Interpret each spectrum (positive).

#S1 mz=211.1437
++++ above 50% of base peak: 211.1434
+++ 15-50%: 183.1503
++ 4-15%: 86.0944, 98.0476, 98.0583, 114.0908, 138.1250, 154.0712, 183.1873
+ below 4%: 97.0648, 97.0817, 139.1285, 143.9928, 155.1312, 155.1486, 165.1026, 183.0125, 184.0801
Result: Tentatively Cyclo(proline-leucine), CC(C)CC1NC(=O)C2CCCN2C1=O or a related isomer (C11H18N2O2, [M+H]+). Observed at 300 s.

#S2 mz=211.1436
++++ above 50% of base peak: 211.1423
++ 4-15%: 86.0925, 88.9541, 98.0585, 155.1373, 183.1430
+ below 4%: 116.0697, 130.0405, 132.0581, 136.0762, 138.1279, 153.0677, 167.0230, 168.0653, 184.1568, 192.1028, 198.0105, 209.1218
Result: Composition C11H19N2O2+; not identified further. A better scan would help confirm this. Observed at 303 s.

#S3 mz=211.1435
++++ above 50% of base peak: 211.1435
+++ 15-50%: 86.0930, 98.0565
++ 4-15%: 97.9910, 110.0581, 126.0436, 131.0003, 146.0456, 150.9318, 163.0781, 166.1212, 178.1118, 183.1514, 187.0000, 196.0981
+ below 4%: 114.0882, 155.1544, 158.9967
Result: Composition C11H19N2O2+; not identified further. A better scan would help confirm this. Observed at 305 s.

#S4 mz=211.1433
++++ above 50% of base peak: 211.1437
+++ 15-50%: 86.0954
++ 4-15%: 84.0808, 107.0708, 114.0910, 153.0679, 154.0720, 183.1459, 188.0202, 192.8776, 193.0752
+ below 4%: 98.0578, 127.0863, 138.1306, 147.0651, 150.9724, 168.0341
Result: Tentatively Cyclo(proline-leucine), CC(C)CC1NC(=O)C2CCCN2C1=O or a related isomer (C11H18N2O2, [M+H]+). Observed at 305 s.

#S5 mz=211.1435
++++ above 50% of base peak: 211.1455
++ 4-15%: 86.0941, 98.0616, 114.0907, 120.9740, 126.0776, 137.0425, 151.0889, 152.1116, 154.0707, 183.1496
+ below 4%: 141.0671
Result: Tentatively Cyclo(proline-leucine), CC(C)CC1NC(=O)C2CCCN2C1=O or a related isomer (C11H18N2O2, [M+H]+). Observed at 331 s.

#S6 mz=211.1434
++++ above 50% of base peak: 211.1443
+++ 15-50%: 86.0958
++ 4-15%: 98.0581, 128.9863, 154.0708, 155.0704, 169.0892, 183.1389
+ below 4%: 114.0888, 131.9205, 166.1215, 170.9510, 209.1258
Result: Composition C11H19N2O2+; not identified further. A better scan would help confirm this. Observed at 332 s.

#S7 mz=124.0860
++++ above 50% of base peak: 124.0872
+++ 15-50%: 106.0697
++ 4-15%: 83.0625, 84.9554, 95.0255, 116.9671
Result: Composition C6H10N3+; not identified further. A better scan would help confirm this. Observed at 339 s.

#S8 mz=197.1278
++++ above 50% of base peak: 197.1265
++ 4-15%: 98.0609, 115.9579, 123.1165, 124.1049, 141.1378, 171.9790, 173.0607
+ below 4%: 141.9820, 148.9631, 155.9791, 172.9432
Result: Tentative composition C10H17N2O2+. A better scan would help confirm this. Observed at 344 s.

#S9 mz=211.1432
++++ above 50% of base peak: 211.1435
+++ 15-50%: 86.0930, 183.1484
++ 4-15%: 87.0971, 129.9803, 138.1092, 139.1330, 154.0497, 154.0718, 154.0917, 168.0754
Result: Composition C11H19N2O2+; not identified further. A better scan would help confirm this. Observed at 362 s.

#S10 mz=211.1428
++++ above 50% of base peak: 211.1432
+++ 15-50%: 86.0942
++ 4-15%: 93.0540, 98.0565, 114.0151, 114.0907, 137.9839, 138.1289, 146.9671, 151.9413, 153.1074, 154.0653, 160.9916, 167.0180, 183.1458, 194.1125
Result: Tentative composition C11H19N2O2+. Observed at 365 s.

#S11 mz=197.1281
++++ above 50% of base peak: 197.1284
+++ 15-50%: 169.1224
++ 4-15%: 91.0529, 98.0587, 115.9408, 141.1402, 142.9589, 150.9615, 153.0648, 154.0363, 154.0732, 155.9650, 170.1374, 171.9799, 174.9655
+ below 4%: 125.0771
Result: Tentative composition C10H17N2O2+. A better scan would help confirm this. Observed at 375 s.

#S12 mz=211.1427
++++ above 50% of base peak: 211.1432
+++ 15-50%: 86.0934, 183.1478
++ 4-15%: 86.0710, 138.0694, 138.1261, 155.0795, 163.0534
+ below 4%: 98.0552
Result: Ion C11H19N2O2+, likely [M+H]+ of C11H18N2O2; structure open. Observed at 397 s.
Fragment ions: 138.1261 = C9H16N+ loss of C2H3NO2; 155.0795 = C7H11N2O2+ loss of C4H8; 183.1478 = C10H19N2O+ loss of CO; 211.1432 = C11H19N2O2+ (precursor)
Possible structures for C11H18N2O2 [M+H]+ (probability): Cyclo(proline-leucine), CC(C)CC1NC(=O)C2CCCN2C1=O, p=0.34; not listed, p=0.66

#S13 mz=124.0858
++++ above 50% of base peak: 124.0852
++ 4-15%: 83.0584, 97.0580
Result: Composition C6H10N3+; not identified further. A better scan would help confirm this. Observed at 404 s.

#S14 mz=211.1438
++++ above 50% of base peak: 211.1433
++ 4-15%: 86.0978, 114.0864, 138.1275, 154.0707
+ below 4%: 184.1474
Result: Tentatively Cyclo(proline-leucine), CC(C)CC1NC(=O)C2CCCN2C1=O or a related isomer (C11H18N2O2, [M+H]+). Observed at 426 s.

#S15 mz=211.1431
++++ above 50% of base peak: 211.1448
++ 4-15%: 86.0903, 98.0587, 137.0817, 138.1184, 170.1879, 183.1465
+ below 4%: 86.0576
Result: Composition C11H19N2O2+; not identified further. A better scan would help confirm this. Observed at 427 s.

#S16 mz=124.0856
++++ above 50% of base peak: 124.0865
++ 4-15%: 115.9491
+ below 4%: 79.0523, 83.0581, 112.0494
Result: Composition C6H10N3+; not identified further. A better scan would help confirm this. Observed at 435 s.

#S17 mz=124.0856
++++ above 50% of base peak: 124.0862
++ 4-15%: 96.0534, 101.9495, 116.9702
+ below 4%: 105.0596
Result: Tentative composition C6H10N3+. A better scan would help confirm this. Observed at 436 s.

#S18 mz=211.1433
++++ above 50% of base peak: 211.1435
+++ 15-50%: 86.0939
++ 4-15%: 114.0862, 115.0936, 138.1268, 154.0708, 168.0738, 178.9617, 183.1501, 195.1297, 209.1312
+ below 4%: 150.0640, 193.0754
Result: Composition C11H19N2O2+; not identified further. Observed at 458 s.

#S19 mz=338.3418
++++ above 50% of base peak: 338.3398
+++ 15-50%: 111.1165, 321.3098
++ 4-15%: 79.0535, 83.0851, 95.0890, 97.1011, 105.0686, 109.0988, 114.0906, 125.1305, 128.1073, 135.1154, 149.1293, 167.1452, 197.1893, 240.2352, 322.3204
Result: Tentative composition C22H44NO+. Observed at 470 s.

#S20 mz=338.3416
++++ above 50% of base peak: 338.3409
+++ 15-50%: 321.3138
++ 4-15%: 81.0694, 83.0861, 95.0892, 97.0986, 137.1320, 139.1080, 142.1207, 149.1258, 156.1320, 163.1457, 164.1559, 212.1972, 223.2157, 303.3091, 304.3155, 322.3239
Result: Ion C22H44NO+, likely [M+H]+ of C22H43NO; structure open. Observed at 471 s.

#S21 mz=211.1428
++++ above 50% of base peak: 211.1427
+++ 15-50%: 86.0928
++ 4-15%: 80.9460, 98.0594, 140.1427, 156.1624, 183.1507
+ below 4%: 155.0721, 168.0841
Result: Tentative composition C11H19N2O2+. Observed at 491 s.

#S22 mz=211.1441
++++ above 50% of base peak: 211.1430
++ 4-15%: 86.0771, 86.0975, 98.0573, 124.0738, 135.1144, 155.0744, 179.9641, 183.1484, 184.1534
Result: Ion C11H19N2O2+, likely [M+H]+ of C11H18N2O2; structure open. Observed at 491 s.

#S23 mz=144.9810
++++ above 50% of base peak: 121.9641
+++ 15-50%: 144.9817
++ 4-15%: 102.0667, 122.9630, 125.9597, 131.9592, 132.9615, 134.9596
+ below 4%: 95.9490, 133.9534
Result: Reads as inorganic or metal-containing ion. Observed at 503 s.

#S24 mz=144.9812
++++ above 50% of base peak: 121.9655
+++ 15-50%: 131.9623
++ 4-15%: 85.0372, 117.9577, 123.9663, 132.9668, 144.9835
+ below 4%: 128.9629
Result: Reads as inorganic or metal-containing ion. Observed at 505 s.

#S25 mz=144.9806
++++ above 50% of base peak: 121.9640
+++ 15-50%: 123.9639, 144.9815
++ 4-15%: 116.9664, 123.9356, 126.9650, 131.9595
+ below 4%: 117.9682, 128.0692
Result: Reads as inorganic or metal-containing ion. Observed at 536 s.

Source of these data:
Mass spectrometer: maXis 4G
Run details: run type: blank
Project: AMG Bloom Attack
MassIVE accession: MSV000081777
